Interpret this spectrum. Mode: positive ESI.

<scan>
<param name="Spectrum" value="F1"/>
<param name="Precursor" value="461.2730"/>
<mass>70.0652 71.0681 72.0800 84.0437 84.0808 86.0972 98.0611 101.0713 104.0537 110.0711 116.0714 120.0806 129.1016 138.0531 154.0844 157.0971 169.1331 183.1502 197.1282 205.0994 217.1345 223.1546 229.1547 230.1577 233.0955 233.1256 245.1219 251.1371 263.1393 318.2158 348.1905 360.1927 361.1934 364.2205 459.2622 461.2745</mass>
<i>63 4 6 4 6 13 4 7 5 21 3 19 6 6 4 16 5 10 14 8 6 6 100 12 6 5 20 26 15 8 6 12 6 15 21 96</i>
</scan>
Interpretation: Likely formula C22H38N4O5 ([M+Na]+, ion C22H38N4NaO5+). Likely class: Polypeptides. This ion alone may not settle the call. RT 4.1 min.

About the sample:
Organism or sample type: Burkholderia
Mass spectrometer: impact
Preparation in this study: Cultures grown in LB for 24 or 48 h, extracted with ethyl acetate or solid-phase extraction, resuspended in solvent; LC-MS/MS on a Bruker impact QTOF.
Medium: LB
Time: 48 h
Extract: solid-phase extraction
Strain: Burkholderia multivorans CF-2
Project: Burkholderia trimethoprim LB
Keywords: Burkholderia, Trimethoprim
Accession: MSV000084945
